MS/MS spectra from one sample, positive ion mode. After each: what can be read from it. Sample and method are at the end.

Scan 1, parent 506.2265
strong (>30%): 202.0840 [C10H13NNaO2+] 313.1522 [C16H22N2NaO3+] 506.2263 [C26H33N3NaO6+ (precursor)]
medium (5-30%): 146.0577 [C7H9NNaO+] 188.0688 [C9H11NNaO2+] 216.0633 [C10H11NNaO3+] 217.0711 [C9H13O6+] 325.1525 [C17H22N2NaO3+] 337.1526 [C18H22N2NaO3+] 381.1412
weak (<5%): 147.0659 [C6H11O4+] 173.0816 [C8H13O4+] 180.1023 [C10H14NO2+] 190.0843 [C9H13NNaO2+]
Result: C26H33N3NaO6+; most likely C26H33N3O6 as [M+Na]+. No structure assigned. Estimated probability 0.85. Retention 220 s.

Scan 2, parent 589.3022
strong (>30%): 346.1913 [C22H24N3O+] 348.2071 [C22H26N3O+] 464.2182 [C26H30N3O5+] 465.2260 [C26H31N3O5+•]
medium (5-30%): 299.1390 [C17H19N2O3+] 301.1549 [C17H21N2O3+] 333.1834 [C21H23N3O+•] 392.1968 [C23H26N3O3+] 405.2047 406.2126 [C24H28N3O3+] 421.2359 [C22H33N2O6+] 447.2152 466.2331 [C26H32N3O5+] 589.3022 [C33H41N4O6+ (precursor)]
Result: C33H41N4O6+; most likely C33H40N4O6 as [M+H]+. No structure assigned. Class: Tetrapyrroles and derivatives. Estimated probability 0.85. Retention 224 s.
Chance of each structure for C33H40N4O6 [M+H]+: CC=C1C(=CC2=NC(=Cc3[nH]c(CC4NC(=O)C(CC)=C4C)c(C)c3CCC(=O)O)C(CCC(=O)O)=C2C)NC(=O)C1C (in silico) 0.10; something else 0.90

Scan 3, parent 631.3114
strong (>30%): 202.0839 [C10H13NNaO2+] 329.1472
medium (5-30%): 132.0421 [C6H7NNaO+] 204.0633 [C9H11NNaO3+] 205.0710 206.0788 [C9H13NNaO3+] 325.1523
weak (<5%): 146.0574 [C7H9NNaO+]
Result: Tentative composition C33H44N4NaO7+. Estimated probability 0.51. Retention 218 s.
Chance of each structure for C33H44N4O7 [M+Na]+: CCC1=C(C)C(Cc2[nH]c(Cc3[nH]c(CC4NC(=O)C(C)=C4CCO)c(C)c3CCC(=O)O)c(CCC(=O)O)c2C)NC1=O 0.25; something else 0.75

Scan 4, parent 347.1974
strong (>30%): 287.1754 [C17H23N2O2+ (loss of C2H4O2)] 347.1961 [C19H27N2O4+ (precursor)]
medium (5-30%): 192.1021 [C11H14NO2+] 210.1125 [C11H16NO3+] 243.1496 [C15H19N2O+] 329.1839
weak (<5%): 81.0705 [C6H9+] 166.0863 [C9H12NO2+] 180.1025 [C10H14NO2+] 224.0916 [C11H14NO4+] 269.1647 [C17H21N2O+ (loss of C2H6O3)] 274.1681 301.1557 [C17H21N2O3+ (loss of C2H6O)] 303.1701 [C17H23N2O3+ (loss of C2H4O)]
Result: C19H27N2O4+; most likely C19H26N2O4 as [M+H]+. No structure assigned. Estimated probability 0.70. Retention 226 s.

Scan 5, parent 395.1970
strong (>30%): 271.1204 [C16H17NO3+•]
medium (5-30%): 120.0812 [C8H10N+] 124.0759 [C7H10NO+] 272.1282 [C16H18NO3+] 395.1966 [C23H27N2O4+ (precursor)]
weak (<5%): 212.1074 [C14H14NO+]
Result: Tentative composition C23H27N2O4+. Estimated probability 0.59. Retention 237 s.

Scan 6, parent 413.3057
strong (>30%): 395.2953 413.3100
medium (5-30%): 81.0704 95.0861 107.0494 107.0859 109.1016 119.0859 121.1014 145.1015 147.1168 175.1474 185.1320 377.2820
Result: Neutral losses: H2O to 395.2953. By mass alone: 147.1168 C11H15+, 145.1015 C11H13+, 121.1014 C9H13+, 119.0859 C9H11+, 109.1016 C8H13+, 107.0859 C8H11+, 107.0494 C7H7O+, 95.0861 C7H11+, 81.0704 C6H9+. Retention 237 s.

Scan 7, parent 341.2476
strong (>30%): 163.0391 341.2469 [C23H33O2+ (precursor)]
medium (5-30%): 81.0705 [C6H9+] 95.0860 [C7H11+] 107.0495 [C7H7O+] 137.0602 [C8H9O2+] 145.1007 [C11H13+] 147.0441 [C9H7O2+] 171.1175 [C13H15+] 177.0548 257.0816 281.2257 305.2270 [C23H29+ (loss of 2 H2O)] 323.2374 [C23H31O+ (loss of H2O)]
Result: Tentative composition C23H33O2+. Estimated probability 0.70. Retention 238 s.

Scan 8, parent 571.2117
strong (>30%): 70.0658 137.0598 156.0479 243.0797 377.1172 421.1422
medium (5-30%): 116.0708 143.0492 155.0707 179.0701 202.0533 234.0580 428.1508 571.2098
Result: By mass alone: 155.0707 C8H11O3+, 116.0708 C5H10NO2+, 70.0658 C4H8N+. Retention 233 s.

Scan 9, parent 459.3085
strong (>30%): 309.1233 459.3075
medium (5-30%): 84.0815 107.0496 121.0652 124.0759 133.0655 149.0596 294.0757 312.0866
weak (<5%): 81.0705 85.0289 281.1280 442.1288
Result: By mass alone: 124.0759 C7H10NO+, 121.0652 C8H9O+, 107.0496 C7H7O+, 85.0289 C4H5O2+, 84.0815 C5H10N+, 81.0705 C6H9+. Retention 235 s.

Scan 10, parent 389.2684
strong (>30%): 192.1019 197.1321 [C15H17+] 220.0975 264.0872 307.2406 325.2535 [C23H33O+ (loss of CH2O2 + H2O)] 335.2363 353.2476 [C24H33O2+ (loss of 2 H2O)] 371.2597 [C24H35O3+ (loss of H2O)]
medium (5-30%): 124.0759 145.1013 [C11H13+] 159.1174 [C12H15+] 243.1380 [C16H19O2+] 389.2690 [C24H37O4+ (precursor)]
Result: Composition C24H37O4+; not identified further. Class: Steroids and steroid derivatives. Estimated probability 1.00. Retention 218 s.

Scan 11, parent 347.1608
strong (>30%): 243.1493 [C15H19N2O+] 303.1704 [C17H23N2O3+ (loss of CO2)] 347.1578 [C18H23N2O5+ (precursor)]
medium (5-30%): 124.0760 [C7H10NO+] 166.0865 [C9H12NO2+] 285.1597 [C17H21N2O2+ (loss of CH2O3)] 287.1397 [C16H19N2O3+ (loss of C2H4O2)] 301.1556 [C17H21N2O3+ (loss of CH2O2)]
weak (<5%): 136.0758 [C8H10NO+] 226.1234 [C15H16NO+] 329.1491 [C18H21N2O4+ (loss of H2O)] 329.2133
Result: C18H23N2O5+; most likely C18H22N2O5 as [M+H]+. No structure assigned. Estimated probability 0.75. Retention 220 s.

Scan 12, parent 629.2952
strong (>30%): 313.1522 381.1420
medium (5-30%): 123.0444 [C7H7O2+] 171.0655 188.0682 [C9H11NNaO2+] 202.0837 216.1023 [C13H14NO2+] 295.1434 [C16H20N2NaO2+] 324.0871 [C18H14NO5+] 325.1523 327.1322 [C16H20N2NaO4+] 339.1707 [C20H23N2O3+] 629.2936 [C33H42N4NaO7+ (precursor)]
weak (<5%): 339.1327 [C17H20N2NaO4+]
Result: C33H42N4NaO7+; most likely C33H42N4O7 as [M+Na]+. No structure assigned. Class: Tetrapyrroles and derivatives. Estimated probability 0.80. Retention 231 s.

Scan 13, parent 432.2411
strong (>30%): 146.0271 [C5H8NO2S+] 228.1053 [C11H18NO2S+] 293.2111 [C18H29O3+] 414.2305 [C21H36NO5S+ (loss of H2O)]
medium (5-30%): 67.0551 [C5H7+] 81.0705 [C6H9+] 100.0220 [C4H6NS+] 125.0965 [C8H13O+] 201.0944 [C10H17O2S+] 244.1371 [C12H22NO2S+] 268.1367 [C14H22NO2S+] 314.1419 [C15H24NO4S+] 396.2213 [C21H34NO4S+ (loss of 2 H2O)] 432.2364
Result: C21H38NO6S+; most likely C21H37NO6S as [M+H]+. No structure assigned. Estimated probability 0.89. Retention 226 s.
Chance of each structure for C21H37NO6S [M+H]+: CCCCCC(O)C(C=CC(=O)CCCCCCCC(=O)O)SCC(N)C(=O)O (in silico) 0.13; CCCCCC1OC1C(CC(=O)CCCCCCCC(=O)O)SCC(N)C(=O)O (in silico) 0.07; something else 0.80

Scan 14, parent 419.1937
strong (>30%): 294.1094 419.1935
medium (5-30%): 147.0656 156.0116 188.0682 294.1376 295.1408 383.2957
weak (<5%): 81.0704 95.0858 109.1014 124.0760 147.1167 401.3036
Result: By mass alone: 147.1167 C11H15+, 147.0656 C6H11O4+, 124.0760 C7H10NO+, 109.1014 C8H13+, 95.0858 C7H11+, 81.0704 C6H9+. Retention 221 s.

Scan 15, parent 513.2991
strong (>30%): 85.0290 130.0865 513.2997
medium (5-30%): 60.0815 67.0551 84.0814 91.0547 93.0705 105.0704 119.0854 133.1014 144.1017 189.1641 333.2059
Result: Candidate ion formulas, none certain: C26H45N2O6S+ (93% of fragment height). Assuming C26H45N2O6S+: assigned ions: 333.2059 C20H29O4+, 189.1641 C14H21+, 144.1017 C7H14NO2+, 133.1014 C10H13+, 130.0865 C6H12NO2+, 119.0854 C9H11+, 105.0704 C8H9+, 93.0705 C7H9+, 91.0547 C7H7+, 85.0290 C4H5O2+, 84.0814 C5H10N+, 67.0551 C5H7+, 60.0815 C3H10N+. Retention 226 s.

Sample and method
Species: Homo sapiens
Mass spectrometer: Q Exactive
Material: feces
Method: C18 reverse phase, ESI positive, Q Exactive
Clinical group: rheumatoid arthritis
Time: visit T2
Extract: methanol-water (1:1)
Treatment: anti-inflammatory diet
Project: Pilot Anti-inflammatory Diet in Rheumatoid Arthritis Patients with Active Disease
